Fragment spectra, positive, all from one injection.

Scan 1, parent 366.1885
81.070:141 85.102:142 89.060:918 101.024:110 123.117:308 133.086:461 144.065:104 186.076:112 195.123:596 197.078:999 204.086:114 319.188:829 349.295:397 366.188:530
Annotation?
Low-mass fragments fit 133.086 C6H13O3+, 123.117 C9H15+, 101.024 C4H5O3+, 89.060 C4H9O2+, 85.102 C6H13+, 81.070 C6H9+. Often a marker: 133.086 (polyethylene glycol unit), 89.060 (polyethylene glycol unit); isomers are possible. No confident formula. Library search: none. It comes off at 9.6 min.

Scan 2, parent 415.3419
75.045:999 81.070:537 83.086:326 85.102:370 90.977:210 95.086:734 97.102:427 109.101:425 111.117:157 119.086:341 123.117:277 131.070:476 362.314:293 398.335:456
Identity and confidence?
Ion C24H47O5+, likely [M+H]+ of C24H46O5; structure open. (p = 0.80). It comes off at 10.4 min.
Fragment ions: 131.070 C6H11O3+ | 123.117 C9H15+ | 119.086 C9H11+ | 111.117 C8H15+ | 109.101 C8H13+ | 97.102 C7H13+ | 95.086 C7H11+ | 85.102 C6H13+ | 83.086 C6H11+ | 81.070 C6H9+ | 75.045 C3H7O2+

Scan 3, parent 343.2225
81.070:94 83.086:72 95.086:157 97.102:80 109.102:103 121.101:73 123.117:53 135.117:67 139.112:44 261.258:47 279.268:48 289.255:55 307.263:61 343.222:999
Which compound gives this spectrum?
Low-mass fragments fit 139.112 C9H15O+, 135.117 C10H15+, 123.117 C9H15+, 121.101 C9H13+, 109.102 C8H13+, 97.102 C7H13+, 95.086 C7H11+, 83.086 C6H11+, 81.070 C6H9+. Formula candidates: C17H31N2O5+, score 0.35. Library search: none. It comes off at 9.9 min.

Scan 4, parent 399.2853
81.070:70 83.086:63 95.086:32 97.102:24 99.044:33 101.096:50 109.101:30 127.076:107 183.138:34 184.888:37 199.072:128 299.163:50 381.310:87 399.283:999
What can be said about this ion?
Low-mass fragments fit 127.076 C7H11O2+, 109.101 C8H13+, 101.096 C6H13O+, 99.044 C5H7O2+, 97.102 C7H13+, 95.086 C7H11+, 83.086 C6H11+, 81.070 C6H9+. No confident formula. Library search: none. It comes off at 10.5 min.

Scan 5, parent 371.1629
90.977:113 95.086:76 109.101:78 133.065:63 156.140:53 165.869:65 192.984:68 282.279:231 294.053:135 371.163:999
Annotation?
Low-mass fragments fit 109.101 C8H13+, 95.086 C7H11+. No confident formula. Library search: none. It comes off at 9.3 min.

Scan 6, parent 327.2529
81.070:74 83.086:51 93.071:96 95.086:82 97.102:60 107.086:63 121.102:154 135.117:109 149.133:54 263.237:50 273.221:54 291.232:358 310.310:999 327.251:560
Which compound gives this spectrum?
Losses from the precursor: 2 H2O to 291.232. Low-mass fragments fit 149.133 C11H17+, 135.117 C10H15+, 121.102 C9H13+, 107.086 C8H11+, 97.102 C7H13+, 95.086 C7H11+, 93.071 C7H9+, 83.086 C6H11+, 81.070 C6H9+. No confident formula. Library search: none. It comes off at 9.6 min.

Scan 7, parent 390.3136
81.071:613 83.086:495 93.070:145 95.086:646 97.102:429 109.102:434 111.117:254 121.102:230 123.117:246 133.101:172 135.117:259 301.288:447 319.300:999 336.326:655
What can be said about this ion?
Low-mass fragments fit 135.117 C10H15+, 133.101 C10H13+, 123.117 C9H15+, 121.102 C9H13+, 111.117 C8H15+, 109.102 C8H13+, 97.102 C7H13+, 95.086 C7H11+, 93.070 C7H9+, 83.086 C6H11+, 81.071 C6H9+. No confident formula. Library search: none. It comes off at 10.2 min.

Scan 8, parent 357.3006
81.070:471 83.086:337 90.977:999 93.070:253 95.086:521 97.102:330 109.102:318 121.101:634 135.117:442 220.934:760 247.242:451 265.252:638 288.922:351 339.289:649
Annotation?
Composition C21H41O4+; not identified further. Class: Glycerolipids. (p = 1.00). It comes off at 9.4 min.
Fragment ions: 339.289 C21H39O3+ loss of H2O | 265.252 C18H33O+ loss of C3H8O3 | 247.242 C18H31+ loss of C3H10O4 | 135.117 C10H15+ | 121.101 C9H13+ | 109.102 C8H13+ | 97.102 C7H13+ | 95.086 C7H11+ | 93.070 C7H9+ | 83.086 C6H11+ | 81.070 C6H9+

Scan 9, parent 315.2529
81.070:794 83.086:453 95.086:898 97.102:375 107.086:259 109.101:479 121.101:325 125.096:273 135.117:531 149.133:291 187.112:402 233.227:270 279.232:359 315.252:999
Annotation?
[M+H]+ of C18H34O4; a weak lead is Octadecanedioic acid, O=C(O)CCCCCCCCCCCCCCCCC(=O)O or something close to it. (p = 0.57). It comes off at 9.5 min.
Fragment ions: 315.252 C18H35O4+ precursor | 279.232 C18H31O2+ loss of 2 H2O | 233.227 C17H29+ loss of CH6O4 | 149.133 C11H17+ loss of C7H18O4 | 135.117 C10H15+ loss of C8H20O4 | 125.096 C8H13O+ loss of C10H22O3 | 121.101 C9H13+ loss of C9H22O4 | 109.101 C8H13+ | 107.086 C8H11+ | 97.102 C7H13+ | 95.086 C7H11+ | 83.086 C6H11+ | 81.070 C6H9+
Candidates for C18H34O4 [M+H]+, with the chance of each: 0.57 Octadecanedioic acid, O=C(O)CCCCCCCCCCCCCCCCC(=O)O | 0.43 other

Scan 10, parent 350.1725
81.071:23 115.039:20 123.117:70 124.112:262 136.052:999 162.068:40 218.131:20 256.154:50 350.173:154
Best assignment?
Low-mass fragments fit 124.112 C8H14N+, 123.117 C9H15+. Formula candidates: C15H29NO6P+, score 0.13. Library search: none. It comes off at 9.3 min.

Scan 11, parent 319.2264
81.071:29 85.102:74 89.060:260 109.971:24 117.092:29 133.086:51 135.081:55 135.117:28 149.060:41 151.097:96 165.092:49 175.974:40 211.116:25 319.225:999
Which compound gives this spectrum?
Low-mass fragments fit 165.092 C10H13O2+, 135.117 C10H15+, 135.081 C9H11O+, 133.086 C6H13O3+, 89.060 C4H9O2+, 85.102 C6H13+, 81.071 C6H9+. Often a marker: 133.086 (polyethylene glycol unit), 89.060 (polyethylene glycol unit); isomers are possible. No confident formula. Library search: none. It comes off at 9.9 min.

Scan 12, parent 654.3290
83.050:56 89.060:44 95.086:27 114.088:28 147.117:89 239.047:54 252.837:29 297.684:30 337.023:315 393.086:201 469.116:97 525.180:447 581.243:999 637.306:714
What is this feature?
[M+NH4]+ of C33H50O8P2; best candidate, uncertain: CC(C)(C)c1ccc(OP2(=O)OCC3(CO2)COP(=O)(Oc2ccc(C(C)(C)C)cc2C(C)(C)C)OC3)c(C(C)(C)C)c1. Class: Organic phosphoric acids and derivatives. (p = 0.66). It comes off at 10.3 min.
Fragment ions: 637.306 C33H51O8P2+ loss of NH3 | 581.243 C29H43O8P2+ loss of C4H11N | 525.180 C25H35O8P2+ loss of C8H19N | 393.086 C15H23O8P2+ | 337.023 C11H15O8P2+ | 239.047 C11H12O4P+ | 147.117 C11H15+ | 83.050 C5H7O+
Candidates for C33H50O8P2 [M+NH4]+, with the chance of each: 0.66 CC(C)(C)c1ccc(OP2(=O)OCC3(CO2)COP(=O)(Oc2ccc(C(C)(C)C)cc2C(C)(C)C)OC3)c(C(C)(C)C)c1 | 0.34 other

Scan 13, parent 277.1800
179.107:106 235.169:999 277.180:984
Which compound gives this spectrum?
Ion C17H25O3+, likely [M+H]+ of C17H24O3; structure open. (p = 0.74). It comes off at 9.5 min.
Fragment ions: 277.180 C17H25O3+ precursor | 235.169 C15H23O2+ loss of C2H2O | 179.107 C11H15O2+ loss of C6H10O
Candidates for C17H24O3 [M+H]+, with the chance of each: 0.09 (3,6-ditert-butyl-2-formylphenyl) acetate, CC(=O)Oc1c(C(C)(C)C)ccc(C(C)(C)C)c1C=O | 0.04 (2,6-ditert-butyl-4-formylphenyl) acetate, CC(=O)Oc1c(C(C)(C)C)cc(C=O)cc1C(C)(C)C | 0.03 CC(=O)OC=C1C=C(C(C)(C)C)C(=O)C(C(C)(C)C)=C1 | 0.84 other

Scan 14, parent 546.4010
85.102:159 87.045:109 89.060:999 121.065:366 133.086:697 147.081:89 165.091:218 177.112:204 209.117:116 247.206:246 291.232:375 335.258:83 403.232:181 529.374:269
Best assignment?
[M+NH4]+ of C29H52O8; a weak lead is CCCCCCCCCc1ccc(OCCOCCOCCOCCOCCOCCOCCO)cc1 or something close to it. Class: Benzene and substituted derivatives. (p = 0.52). It comes off at 9.7 min.
Fragment ions: 529.374 C29H53O8+ loss of NH3 | 403.232 C20H35O8+ loss of C9H21N | 291.232 C19H31O2+ | 247.206 C17H27O+ | 209.117 C12H17O3+ | 165.091 C10H13O2+ | 147.081 C10H11O+ | 121.065 C8H9O+ | 87.045 C4H7O2+ | 85.102 C6H13+
Candidates for C29H52O8 [M+NH4]+, with the chance of each: 0.22 CCCCCCCCCc1ccc(OCCOCCOCCOCCOCCOCCOCCO)cc1 | 0.18 CCCCCCC(C)(C)c1ccc(OCCOCCOCCOCCOCCOCCOCCO)cc1 | 0.60 other

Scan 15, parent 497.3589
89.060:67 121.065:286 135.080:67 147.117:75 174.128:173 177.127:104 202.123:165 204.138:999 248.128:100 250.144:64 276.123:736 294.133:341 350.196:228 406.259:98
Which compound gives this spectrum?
Low-mass fragments fit 174.128 C12H16N+, 147.117 C11H15+, 135.080 C9H11O+, 121.065 C8H9O+, 89.060 C4H9O2+. No confident formula. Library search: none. It comes off at 10.4 min.

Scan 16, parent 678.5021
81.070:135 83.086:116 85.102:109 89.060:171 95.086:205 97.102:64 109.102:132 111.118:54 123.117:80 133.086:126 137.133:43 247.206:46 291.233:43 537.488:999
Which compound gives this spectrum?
Low-mass fragments fit 133.086 C6H13O3+, 123.117 C9H15+, 109.102 C8H13+, 95.086 C7H11+, 89.060 C4H9O2+, 85.102 C6H13+, 83.086 C6H11+, 81.070 C6H9+. Often a marker: 89.060 (polyethylene glycol unit); isomers are possible. No confident formula. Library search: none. It comes off at 9.7 min.

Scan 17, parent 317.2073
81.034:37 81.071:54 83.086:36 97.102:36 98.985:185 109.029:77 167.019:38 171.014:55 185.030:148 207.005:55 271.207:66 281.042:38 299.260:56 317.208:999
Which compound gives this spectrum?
Low-mass fragments fit 109.029 C6H5O2+, 97.102 C7H13+, 83.086 C6H11+, 81.034 C5H5O+. No confident formula. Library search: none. It comes off at 10.1 min.

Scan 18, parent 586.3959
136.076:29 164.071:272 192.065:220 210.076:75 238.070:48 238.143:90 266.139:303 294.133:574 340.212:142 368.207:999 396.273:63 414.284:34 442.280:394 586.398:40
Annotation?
Formula candidates: C31H56NO9+, score 0.60. If C31H56NO9+: assigned ions: 442.280 C23H40NO7+, 368.207 C19H30NO6+, 340.212 C18H30NO5+, 294.133 C15H20NO5+, 266.139 C14H20NO4+, 238.070 C11H12NO5+, 210.076 C10H12NO4+, 192.065 C10H10NO3+, 164.071 C9H10NO2+. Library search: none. It comes off at 10.4 min.

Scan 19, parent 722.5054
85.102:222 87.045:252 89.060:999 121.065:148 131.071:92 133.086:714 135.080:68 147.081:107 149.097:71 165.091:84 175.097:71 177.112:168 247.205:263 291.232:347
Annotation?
[M+NH4]+ of C37H68O12; a weak lead is CCCCCCCCCc1ccc(OCCOCCOCCOCCOCCOCCOCCOCCOCCOCCOCCO)cc1 or something close to it. Class: Phenol ethers. (p = 0.52). It comes off at 9.6 min.
Fragment ions: 291.232 C19H31O2+ | 247.205 C17H27O+ | 177.112 C8H17O4+ | 175.097 C8H15O4+ | 165.091 C10H13O2+ | 149.097 C10H13O+ | 147.081 C10H11O+ | 135.080 C9H11O+ | 133.086 C6H13O3+ | 131.071 C6H11O3+ | 121.065 C8H9O+ | 89.060 C4H9O2+ | 87.045 C4H7O2+ | 85.102 C6H13+
Candidates for C37H68O12 [M+NH4]+, with the chance of each: 0.37 CCCCCCCCCc1ccc(OCCOCCOCCOCCOCCOCCOCCOCCOCCOCCOCCO)cc1 | 0.11 CCCCCCC(C)(C)c1ccc(OCCOCCOCCOCCOCCOCCOCCOCCOCCOCCOCCO)cc1 | 0.06 CCC(C)CCC(CC)c1ccc(OCCOCCOCCOCCOCCOCCOCCOCCOCCOCCOCCO)cc1 | 0.46 other

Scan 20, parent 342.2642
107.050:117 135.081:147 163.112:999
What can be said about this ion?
Ion formula probably C19H36NO4+. This scan alone may not settle the call. (p = 0.81). It comes off at 9.8 min.
Fragment ions: 163.112 C11H15O+ loss of C8H21NO3 | 135.081 C9H11O+ | 107.050 C7H7O+

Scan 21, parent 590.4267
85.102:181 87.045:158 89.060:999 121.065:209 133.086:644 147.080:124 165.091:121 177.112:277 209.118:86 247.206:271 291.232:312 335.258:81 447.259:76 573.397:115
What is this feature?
[M+NH4]+ of C31H56O9; a weak lead is CCCCCCCCCc1ccc(OCCOCCOCCOCCOCCOCCOCCOCCO)cc1 or something close to it. Class: Phenol ethers. (p = 0.52). It comes off at 9.7 min.
Fragment ions: 447.259 C22H39O9+ loss of C9H21N | 291.232 C19H31O2+ | 247.206 C17H27O+ | 209.118 C12H17O3+ | 165.091 C10H13O2+ | 147.080 C10H11O+ | 121.065 C8H9O+ | 87.045 C4H7O2+ | 85.102 C6H13+
Candidates for C31H56O9 [M+NH4]+, with the chance of each: 0.30 CCCCCCCCCc1ccc(OCCOCCOCCOCCOCCOCCOCCOCCO)cc1 | 0.20 CCCCCCC(C)(C)c1ccc(OCCOCCOCCOCCOCCOCCOCCOCCO)cc1 | 0.50 other

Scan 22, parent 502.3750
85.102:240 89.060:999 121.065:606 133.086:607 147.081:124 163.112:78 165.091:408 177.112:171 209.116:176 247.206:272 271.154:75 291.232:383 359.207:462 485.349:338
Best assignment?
[M+NH4]+ of C27H48O7; a weak lead is CCCCCCCCCc1ccc(OCCOCCOCCOCCOCCOCCO)cc1 or something close to it. Class: Benzene and substituted derivatives. (p = 0.51). It comes off at 9.7 min.
Fragment ions: 485.349 C27H49O7+ loss of NH3 | 359.207 C18H31O7+ loss of C9H21N | 271.154 C14H23O5+ | 247.206 C17H27O+ | 165.091 C10H13O2+ | 163.112 C11H15O+ | 147.081 C10H11O+ | 121.065 C8H9O+ | 85.102 C6H13+
Candidates for C27H48O7 [M+NH4]+, with the chance of each: 0.21 CCCCCCC(C)(C)c1ccc(OCCOCCOCCOCCOCCOCCO)cc1 | 0.14 CCCCCCCCCc1ccc(OCCOCCOCCOCCOCCOCCO)cc1 | 0.65 other

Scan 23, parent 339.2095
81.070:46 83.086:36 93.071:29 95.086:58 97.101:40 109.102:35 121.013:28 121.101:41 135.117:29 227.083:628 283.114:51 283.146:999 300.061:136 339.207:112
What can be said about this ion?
Low-mass fragments fit 95.086 C7H11+. Formula candidates: C20H32ClO2+, score 0.08. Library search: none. It comes off at 9.6 min.

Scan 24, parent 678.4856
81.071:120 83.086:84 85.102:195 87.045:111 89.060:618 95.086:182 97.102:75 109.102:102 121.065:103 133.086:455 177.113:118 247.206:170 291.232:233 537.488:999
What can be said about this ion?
Low-mass fragments fit 133.086 C6H13O3+, 121.065 C8H9O+, 109.102 C8H13+, 97.102 C7H13+, 95.086 C7H11+, 89.060 C4H9O2+, 87.045 C4H7O2+, 85.102 C6H13+, 83.086 C6H11+, 81.071 C6H9+. Often a marker: 133.086 (polyethylene glycol unit), 89.060 (polyethylene glycol unit); isomers are possible. No confident formula. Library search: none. It comes off at 9.6 min.

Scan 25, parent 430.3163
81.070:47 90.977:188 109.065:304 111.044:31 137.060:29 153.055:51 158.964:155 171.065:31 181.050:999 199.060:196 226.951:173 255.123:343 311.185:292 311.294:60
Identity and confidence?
Ion C23H44NO6+, likely [M+NH4]+ of C23H40O6; structure open. This scan alone may not settle the call. (p = 0.72). It comes off at 10.2 min.
Fragment ions: 199.060 C9H11O5+ | 181.050 C9H9O4+ | 153.055 C8H9O3+ | 109.065 C7H9O+ | 81.070 C6H9+

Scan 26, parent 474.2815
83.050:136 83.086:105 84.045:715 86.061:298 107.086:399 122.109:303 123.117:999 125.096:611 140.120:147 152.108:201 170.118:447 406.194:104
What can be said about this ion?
Low-mass fragments fit 170.118 C9H16NO2+, 152.108 C9H14NO+, 125.096 C8H13O+, 123.117 C9H15+, 107.086 C8H11+, 86.061 C4H8NO+, 84.045 C4H6NO+, 83.050 C5H7O+. Often a marker: 84.045 (glutamate or glutamine fragment); isomers are possible. Formula candidates: C22H40N3O8+, score 0.30. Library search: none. It comes off at 9.9 min.

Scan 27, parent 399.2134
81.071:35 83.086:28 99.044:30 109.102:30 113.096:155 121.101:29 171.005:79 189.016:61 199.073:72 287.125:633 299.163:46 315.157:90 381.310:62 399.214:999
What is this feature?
Low-mass fragments fit 113.096 C7H13O+, 81.071 C6H9+. Formula candidates: C17H36O8P+, score 0.13. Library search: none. It comes off at 10.0 min.

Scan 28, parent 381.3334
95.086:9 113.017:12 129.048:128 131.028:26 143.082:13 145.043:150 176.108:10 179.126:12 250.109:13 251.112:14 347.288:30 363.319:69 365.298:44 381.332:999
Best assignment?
Low-mass fragments fit 143.082 C6H11N2O2+, 95.086 C7H11+. No confident formula. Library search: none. It comes off at 10.1 min.

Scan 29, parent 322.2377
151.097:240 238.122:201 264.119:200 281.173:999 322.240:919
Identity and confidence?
Ion formula probably C19H32NO3+. It comes off at 9.4 min.

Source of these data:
Sample origin: Mus musculus
Mass spectrometer: Q Exactive
Preparation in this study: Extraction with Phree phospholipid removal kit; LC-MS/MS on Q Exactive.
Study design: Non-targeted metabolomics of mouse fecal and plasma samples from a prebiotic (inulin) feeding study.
Extract: Phree phospholipid removal kit
Treatment: inulin prebiotic
Dataset: Plasma and Fecal Samples
Keywords: metabolomics, plasma
